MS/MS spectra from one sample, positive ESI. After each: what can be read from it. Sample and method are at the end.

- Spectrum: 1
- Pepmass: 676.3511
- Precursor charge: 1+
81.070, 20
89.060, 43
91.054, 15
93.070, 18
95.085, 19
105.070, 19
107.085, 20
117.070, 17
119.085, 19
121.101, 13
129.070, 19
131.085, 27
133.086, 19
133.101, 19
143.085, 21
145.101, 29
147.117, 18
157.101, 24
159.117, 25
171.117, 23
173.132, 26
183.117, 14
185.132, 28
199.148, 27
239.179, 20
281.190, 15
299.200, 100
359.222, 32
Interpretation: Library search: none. Ranked ion formulas (unconfirmed): C32H54NO14+, score 0.29. By mass alone: 173.132 C13H17+, 171.117 C13H15+, 159.117 C12H15+, 157.101 C12H13+, 147.117 C11H15+, 145.101 C11H13+, 143.085 C11H11+, 131.085 C10H11+, 129.070 C10H9+, 121.101 C9H13+, 119.085 C9H11+, 117.070 C9H9+, 107.085 C8H11+, 105.070 C8H9+, 95.085 C7H11+, 93.070 C7H9+, 91.054 C7H7+, 89.060 C4H9O2+, 81.070 C6H9+. Observed at 6.0 min.

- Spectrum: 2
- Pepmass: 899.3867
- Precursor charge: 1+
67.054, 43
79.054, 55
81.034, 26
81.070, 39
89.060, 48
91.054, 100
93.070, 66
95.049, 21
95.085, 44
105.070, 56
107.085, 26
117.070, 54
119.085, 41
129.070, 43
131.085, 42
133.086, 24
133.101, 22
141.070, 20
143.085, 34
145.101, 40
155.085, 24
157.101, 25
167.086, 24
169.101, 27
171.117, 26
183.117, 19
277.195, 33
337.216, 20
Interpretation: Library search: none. Formula: undetermined. By mass alone: 171.117 C13H15+, 169.101 C13H13+, 157.101 C12H13+, 155.085 C12H11+, 145.101 C11H13+, 143.085 C11H11+, 141.070 C11H9+, 131.085 C10H11+, 129.070 C10H9+, 119.085 C9H11+, 117.070 C9H9+, 107.085 C8H11+, 105.070 C8H9+, 95.085 C7H11+, 95.049 C6H7O+, 93.070 C7H9+, 91.054 C7H7+, 89.060 C4H9O2+, 81.070 C6H9+, 81.034 C5H5O+, 79.054 C6H7+, 67.054 C5H7+. Observed at 6.0 min.

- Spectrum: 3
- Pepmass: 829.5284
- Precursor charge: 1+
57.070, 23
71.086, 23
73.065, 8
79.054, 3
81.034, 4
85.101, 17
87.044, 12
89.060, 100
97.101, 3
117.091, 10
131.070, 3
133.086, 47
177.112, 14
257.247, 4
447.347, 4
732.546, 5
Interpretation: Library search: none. Formula: undetermined. By mass alone: 117.091 C6H13O2+, 89.060 C4H9O2+, 87.044 C4H7O2+, 85.101 C6H13+, 73.065 C4H9O+, 71.086 C5H11+, 57.070 C4H9+. Observed at 5.9 min.

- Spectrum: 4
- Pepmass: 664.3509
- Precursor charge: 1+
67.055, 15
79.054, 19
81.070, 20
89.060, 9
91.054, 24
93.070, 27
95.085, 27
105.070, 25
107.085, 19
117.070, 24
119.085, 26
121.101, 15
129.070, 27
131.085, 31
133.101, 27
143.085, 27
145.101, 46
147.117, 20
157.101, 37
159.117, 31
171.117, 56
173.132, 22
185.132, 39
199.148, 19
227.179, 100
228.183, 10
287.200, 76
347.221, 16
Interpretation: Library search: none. Ranked ion formulas (unconfirmed): C31H54NO14+, score 0.27. By mass alone: 173.132 C13H17+, 171.117 C13H15+, 159.117 C12H15+, 157.101 C12H13+, 147.117 C11H15+, 145.101 C11H13+, 143.085 C11H11+, 131.085 C10H11+, 129.070 C10H9+, 121.101 C9H13+, 119.085 C9H11+, 117.070 C9H9+, 107.085 C8H11+, 105.070 C8H9+, 95.085 C7H11+, 93.070 C7H9+, 91.054 C7H7+, 89.060 C4H9O2+, 81.070 C6H9+, 79.054 C6H7+, 67.055 C5H7+. Observed at 5.9 min.

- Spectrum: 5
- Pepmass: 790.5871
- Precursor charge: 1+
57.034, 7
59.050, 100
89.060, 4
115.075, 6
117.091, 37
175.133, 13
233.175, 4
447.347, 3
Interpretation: [M+NH4]+ of C39H80O14, probably CC(O)COC(C)COC(C)COC(C)COC(C)COC(C)COC(C)COC(C)COC(C)COC(C)COC(C)COC(C)COC(C)CO. Class: Organooxygen compounds. (p = 0.77). Observed at 6.0 min.
Structure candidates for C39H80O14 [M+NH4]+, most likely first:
- 77% CC(O)COC(C)COC(C)COC(C)COC(C)COC(C)COC(C)COC(C)COC(C)COC(C)COC(C)COC(C)COC(C)CO
- 23% not listed
Fragment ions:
- m/z 175.133 C9H19O3+
- m/z 117.091 C6H13O2+
- m/z 115.075 C6H11O2+
- m/z 89.060 C4H9O2+
- m/z 59.050 C3H7O+
- m/z 57.034 C3H5O+

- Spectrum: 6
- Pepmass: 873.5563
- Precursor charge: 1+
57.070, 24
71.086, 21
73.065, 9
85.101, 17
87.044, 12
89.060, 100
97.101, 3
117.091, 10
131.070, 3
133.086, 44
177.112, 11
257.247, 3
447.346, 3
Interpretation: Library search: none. Formula: undetermined. By mass alone: 117.091 C6H13O2+, 89.060 C4H9O2+, 87.044 C4H7O2+, 85.101 C6H13+, 73.065 C4H9O+, 71.086 C5H11+, 57.070 C4H9+. Observed at 5.9 min.

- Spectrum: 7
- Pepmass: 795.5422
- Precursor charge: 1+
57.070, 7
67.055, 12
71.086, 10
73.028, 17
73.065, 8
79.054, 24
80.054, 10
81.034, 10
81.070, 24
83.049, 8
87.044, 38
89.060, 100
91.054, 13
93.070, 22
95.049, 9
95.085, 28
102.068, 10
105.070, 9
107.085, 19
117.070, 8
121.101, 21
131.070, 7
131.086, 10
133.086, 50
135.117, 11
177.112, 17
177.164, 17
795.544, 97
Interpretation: [M+Na]+ of C39H80O14, probably CC(O)COC(C)COC(C)COC(C)COC(C)COC(C)COC(C)COC(C)COC(C)COC(C)COC(C)COC(C)COC(C)CO. Class: Organooxygen compounds. This ion alone may not settle the call. (p = 0.70). Observed at 6.0 min.
Fragment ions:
- m/z 795.544 C39H80NaO14+ precursor
- m/z 177.164 C13H21+
- m/z 177.112 C8H17O4+
- m/z 135.117 C10H15+
- m/z 131.086 C10H11+
- m/z 131.070 C6H11O3+
- m/z 121.101 C9H13+
- m/z 117.070 C9H9+
- m/z 107.085 C8H11+
- m/z 105.070 C8H9+
- m/z 95.085 C7H11+
- m/z 95.049 C6H7O+
- m/z 93.070 C7H9+
- m/z 91.054 C7H7+
- m/z 89.060 C4H9O2+
- m/z 87.044 C4H7O2+
- m/z 83.049 C5H7O+
- m/z 81.070 C6H9+
- m/z 81.034 C5H5O+
- m/z 79.054 C6H7+
- m/z 73.065 C4H9O+
- m/z 73.028 C3H5O2+
- m/z 71.086 C5H11+
- m/z 67.055 C5H7+
- m/z 57.070 C4H9+

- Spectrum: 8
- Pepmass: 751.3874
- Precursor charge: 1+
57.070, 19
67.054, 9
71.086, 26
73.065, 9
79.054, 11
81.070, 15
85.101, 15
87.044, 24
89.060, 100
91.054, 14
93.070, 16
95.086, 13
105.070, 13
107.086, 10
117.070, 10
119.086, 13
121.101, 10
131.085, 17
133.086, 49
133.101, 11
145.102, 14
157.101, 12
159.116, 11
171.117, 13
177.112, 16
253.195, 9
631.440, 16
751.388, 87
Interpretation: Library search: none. Ranked ion formulas (unconfirmed): C39H59O14+, score 0.57. Top candidate: [M+H]+ of C39H58O14. Under C39H59O14+: fragments: 253.195 C19H25+, 177.112 C8H17O4+, 171.117 C13H15+, 159.116 C12H15+, 157.101 C12H13+, 145.102 C11H13+, 131.085 C10H11+, 121.101 C9H13+, 119.086 C9H11+, 117.070 C9H9+, 107.086 C8H11+, 105.070 C8H9+, 95.086 C7H11+, 93.070 C7H9+, 91.054 C7H7+, 89.060 C4H9O2+, 87.044 C4H7O2+, 85.101 C6H13+, 81.070 C6H9+, 79.054 C6H7+, 73.065 C4H9O+, 71.086 C5H11+, 67.054 C5H7+, 57.070 C4H9+. Observed at 5.9 min.

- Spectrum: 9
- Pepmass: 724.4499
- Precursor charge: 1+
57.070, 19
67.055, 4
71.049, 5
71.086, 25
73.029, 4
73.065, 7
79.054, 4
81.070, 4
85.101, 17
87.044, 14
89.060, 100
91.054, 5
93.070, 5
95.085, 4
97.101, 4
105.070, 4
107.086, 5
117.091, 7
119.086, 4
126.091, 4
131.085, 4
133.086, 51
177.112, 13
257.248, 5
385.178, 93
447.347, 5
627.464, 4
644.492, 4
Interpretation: Tentatively CCCCCCCCCCCCOCCOCCOCCOCCOCCOCCOCCOCCOCCOCCOS(=O)(=O)O or a related isomer (C32H66O14S, [M+NH4]+). (p = 0.57). Observed at 5.9 min.
Structure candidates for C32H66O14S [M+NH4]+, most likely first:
- 57% CCCCCCCCCCCCOCCOCCOCCOCCOCCOCCOCCOCCOCCOCCOS(=O)(=O)O
- 43% not listed
Fragment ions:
- m/z 257.248 C16H33O2+
- m/z 177.112 C8H17O4+
- m/z 131.085 C10H11+
- m/z 117.091 C6H13O2+
- m/z 107.086 C8H11+
- m/z 105.070 C8H9+
- m/z 93.070 C7H9+
- m/z 91.054 C7H7+
- m/z 89.060 C4H9O2+
- m/z 87.044 C4H7O2+
- m/z 85.101 C6H13+
- m/z 81.070 C6H9+
- m/z 73.065 C4H9O+
- m/z 71.086 C5H11+
- m/z 71.049 C4H7O+
- m/z 57.070 C4H9+

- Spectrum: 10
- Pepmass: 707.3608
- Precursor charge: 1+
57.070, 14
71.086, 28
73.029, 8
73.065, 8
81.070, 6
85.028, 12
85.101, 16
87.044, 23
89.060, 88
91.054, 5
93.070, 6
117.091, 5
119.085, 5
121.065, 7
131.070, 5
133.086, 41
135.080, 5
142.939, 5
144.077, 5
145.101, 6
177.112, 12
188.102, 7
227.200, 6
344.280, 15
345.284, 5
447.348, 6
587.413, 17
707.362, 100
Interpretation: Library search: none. Formula: undetermined. By mass alone: 145.101 C11H13+, 135.080 C9H11O+, 121.065 C8H9O+, 119.085 C9H11+, 117.091 C6H13O2+, 93.070 C7H9+, 91.054 C7H7+, 89.060 C4H9O2+, 87.044 C4H7O2+, 85.101 C6H13+, 85.028 C4H5O2+, 81.070 C6H9+, 73.065 C4H9O+, 73.029 C3H5O2+, 71.086 C5H11+, 57.070 C4H9+. Observed at 5.9 min.

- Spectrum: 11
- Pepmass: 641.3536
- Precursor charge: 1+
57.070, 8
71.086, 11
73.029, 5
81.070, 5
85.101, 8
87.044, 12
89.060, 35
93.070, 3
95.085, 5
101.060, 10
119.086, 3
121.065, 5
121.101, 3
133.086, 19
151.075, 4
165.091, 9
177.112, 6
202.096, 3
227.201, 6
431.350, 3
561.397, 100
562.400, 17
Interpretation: Tentative composition C28H58NaO12S+. This ion alone may not settle the call. (p = 0.56). Observed at 5.9 min.
Fragment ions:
- m/z 561.397 C28H58NaO9+
- m/z 227.201 C14H27O2+
- m/z 177.112 C8H17O4+
- m/z 165.091 C10H13O2+
- m/z 121.065 C8H9O+
- m/z 101.060 C5H9O2+
- m/z 95.085 C7H11+
- m/z 89.060 C4H9O2+
- m/z 87.044 C4H7O2+
- m/z 85.101 C6H13+
- m/z 81.070 C6H9+
- m/z 73.029 C3H5O2+
- m/z 71.086 C5H11+
- m/z 57.070 C4H9+

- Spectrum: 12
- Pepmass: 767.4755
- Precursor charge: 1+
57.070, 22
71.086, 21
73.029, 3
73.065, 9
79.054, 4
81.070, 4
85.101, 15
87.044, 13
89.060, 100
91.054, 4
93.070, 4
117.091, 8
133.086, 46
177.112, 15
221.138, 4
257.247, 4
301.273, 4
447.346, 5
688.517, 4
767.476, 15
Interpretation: Ion C36H72NaO15+, likely [M+Na]+ of C36H72O15; structure open. This scan alone may not settle the call. (p = 0.75). Observed at 5.9 min.
Structure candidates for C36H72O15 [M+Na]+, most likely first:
- 38% CCCCCCCCCC(=O)OCCOCCOCCOCCOCCOCCOCCOCCOCCOCCOCCOCCOCCO
- 62% not listed
Fragment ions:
- m/z 767.476 C36H72NaO15+ precursor
- m/z 257.247 C16H33O2+
- m/z 177.112 C8H17O4+
- m/z 117.091 C6H13O2+
- m/z 89.060 C4H9O2+
- m/z 87.044 C4H7O2+
- m/z 85.101 C6H13+
- m/z 81.070 C6H9+
- m/z 73.065 C4H9O+
- m/z 71.086 C5H11+
- m/z 57.070 C4H9+

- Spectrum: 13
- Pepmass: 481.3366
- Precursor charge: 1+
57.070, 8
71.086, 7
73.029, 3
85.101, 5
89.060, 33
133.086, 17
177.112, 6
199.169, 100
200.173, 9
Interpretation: Tentative composition C24H49O9+. (p = 0.81). Observed at 5.9 min.
Structure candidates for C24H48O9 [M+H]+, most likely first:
- 25% CCCCCCCCCC(=O)OCCOCCOCCOCCOCCOCCOCCO
- 75% not listed
Fragment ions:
- m/z 199.169 C12H23O2+
- m/z 177.112 C8H17O4+
- m/z 89.060 C4H9O2+
- m/z 85.101 C6H13+
- m/z 71.086 C5H11+
- m/z 57.070 C4H9+

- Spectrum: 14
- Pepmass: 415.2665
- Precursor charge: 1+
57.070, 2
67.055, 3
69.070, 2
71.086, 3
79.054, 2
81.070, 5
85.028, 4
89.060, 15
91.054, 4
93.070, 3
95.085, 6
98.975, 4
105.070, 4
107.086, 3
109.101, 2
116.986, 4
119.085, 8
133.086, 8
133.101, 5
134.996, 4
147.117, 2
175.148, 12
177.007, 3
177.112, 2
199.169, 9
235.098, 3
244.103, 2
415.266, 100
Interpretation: Ion C20H40NaO7+, likely [M+Na]+ of C20H40O7; structure open. This ion alone may not settle the call. (p = 0.78). Observed at 5.9 min.
Fragment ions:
- m/z 415.266 C20H40NaO7+ precursor
- m/z 199.169 C12H23O2+
- m/z 177.112 C8H17O4+
- m/z 175.148 C13H19+
- m/z 147.117 C11H15+
- m/z 119.085 C9H11+
- m/z 109.101 C8H13+
- m/z 107.086 C8H11+
- m/z 105.070 C8H9+
- m/z 95.085 C7H11+
- m/z 93.070 C7H9+
- m/z 91.054 C7H7+
- m/z 89.060 C4H9O2+
- m/z 85.028 C4H5O2+
- m/z 81.070 C6H9+
- m/z 79.054 C6H7+
- m/z 71.086 C5H11+
- m/z 69.070 C5H9+
- m/z 67.055 C5H7+
- m/z 57.070 C4H9+

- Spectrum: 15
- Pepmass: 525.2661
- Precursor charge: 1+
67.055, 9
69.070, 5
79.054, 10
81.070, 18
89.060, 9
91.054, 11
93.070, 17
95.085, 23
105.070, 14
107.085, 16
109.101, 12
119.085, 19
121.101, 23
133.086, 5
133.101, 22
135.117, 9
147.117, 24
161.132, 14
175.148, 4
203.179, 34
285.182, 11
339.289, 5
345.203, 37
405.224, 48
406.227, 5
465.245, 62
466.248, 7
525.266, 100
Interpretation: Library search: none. Ranked ion formulas (unconfirmed): C22H41N2O12+, score 0.24. Losses from the precursor: C2H4O2 to 465.245, C6H12O6 to 345.203. By mass alone: 161.132 C12H17+, 147.117 C11H15+, 135.117 C10H15+, 121.101 C9H13+, 119.085 C9H11+, 109.101 C8H13+, 107.085 C8H11+, 105.070 C8H9+, 95.085 C7H11+, 93.070 C7H9+, 91.054 C7H7+, 89.060 C4H9O2+, 81.070 C6H9+, 79.054 C6H7+, 69.070 C5H9+, 67.055 C5H7+. Observed at 6.0 min.

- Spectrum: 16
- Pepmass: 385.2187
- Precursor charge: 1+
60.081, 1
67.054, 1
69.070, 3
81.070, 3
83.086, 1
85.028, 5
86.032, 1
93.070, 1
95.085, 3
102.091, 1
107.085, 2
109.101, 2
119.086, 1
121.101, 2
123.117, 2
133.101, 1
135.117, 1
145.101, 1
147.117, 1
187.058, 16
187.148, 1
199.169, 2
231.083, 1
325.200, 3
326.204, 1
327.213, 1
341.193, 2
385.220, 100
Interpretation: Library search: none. Ranked ion formulas (unconfirmed): C24H33O2S+, score 0.25; C18H34NaO7+, score 0.18. By mass alone: 147.117 C11H15+, 145.101 C11H13+, 135.117 C10H15+, 123.117 C9H15+, 121.101 C9H13+, 119.086 C9H11+, 109.101 C8H13+, 107.085 C8H11+, 102.091 C5H12NO+, 95.085 C7H11+, 93.070 C7H9+, 85.028 C4H5O2+, 83.086 C6H11+, 81.070 C6H9+, 69.070 C5H9+, 67.054 C5H7+, 60.081 C3H10N+. Observed at 5.9 min.

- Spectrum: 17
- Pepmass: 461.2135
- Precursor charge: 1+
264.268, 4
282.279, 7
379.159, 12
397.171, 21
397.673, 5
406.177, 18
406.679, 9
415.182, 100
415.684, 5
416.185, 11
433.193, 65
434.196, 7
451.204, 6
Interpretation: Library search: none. Formula: undetermined. Observed at 6.0 min.

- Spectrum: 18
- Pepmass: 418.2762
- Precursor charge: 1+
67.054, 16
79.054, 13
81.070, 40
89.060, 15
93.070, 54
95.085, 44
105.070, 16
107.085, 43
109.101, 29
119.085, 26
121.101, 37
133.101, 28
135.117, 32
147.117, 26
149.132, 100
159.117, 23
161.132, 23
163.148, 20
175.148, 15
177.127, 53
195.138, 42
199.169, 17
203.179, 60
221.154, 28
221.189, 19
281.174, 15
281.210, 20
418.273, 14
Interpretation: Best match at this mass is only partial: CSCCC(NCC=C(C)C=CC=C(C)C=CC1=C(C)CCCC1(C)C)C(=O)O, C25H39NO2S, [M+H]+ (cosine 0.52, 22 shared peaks). Ranked ion formulas (unconfirmed): C25H40NO2S+, score 0.22. By mass alone: 163.148 C12H19+, 161.132 C12H17+, 159.117 C12H15+, 149.132 C11H17+, 147.117 C11H15+, 135.117 C10H15+, 121.101 C9H13+, 119.085 C9H11+, 109.101 C8H13+, 107.085 C8H11+, 105.070 C8H9+, 95.085 C7H11+, 93.070 C7H9+, 89.060 C4H9O2+, 81.070 C6H9+, 79.054 C6H7+, 67.054 C5H7+. Observed at 5.9 min.

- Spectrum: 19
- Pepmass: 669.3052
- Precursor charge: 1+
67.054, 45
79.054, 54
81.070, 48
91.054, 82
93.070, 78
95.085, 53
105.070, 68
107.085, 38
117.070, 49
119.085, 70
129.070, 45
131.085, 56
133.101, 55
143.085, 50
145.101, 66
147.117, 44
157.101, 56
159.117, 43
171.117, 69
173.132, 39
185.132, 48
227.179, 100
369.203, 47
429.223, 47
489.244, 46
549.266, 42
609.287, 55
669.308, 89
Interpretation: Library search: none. Ranked ion formulas (unconfirmed): C40H45O9+, score 0.45; C28H49N2O16+, score 0.19. Losses from the precursor: C6H12O6 to 489.244. By mass alone: 173.132 C13H17+, 171.117 C13H15+, 159.117 C12H15+, 157.101 C12H13+, 147.117 C11H15+, 145.101 C11H13+, 143.085 C11H11+, 131.085 C10H11+, 129.070 C10H9+, 119.085 C9H11+, 117.070 C9H9+, 107.085 C8H11+, 105.070 C8H9+, 95.085 C7H11+, 93.070 C7H9+, 91.054 C7H7+, 81.070 C6H9+, 79.054 C6H7+, 67.054 C5H7+. Observed at 5.9 min.

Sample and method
Sample origin: Homo sapiens
Acquired on: Q Exactive
Study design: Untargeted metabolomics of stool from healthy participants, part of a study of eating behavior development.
Clinical group: healthy
Method: C18 RP-UHPLC, Q Exactive, positive mode
Material: stool
Extract: ethanol-water (9:1)
Data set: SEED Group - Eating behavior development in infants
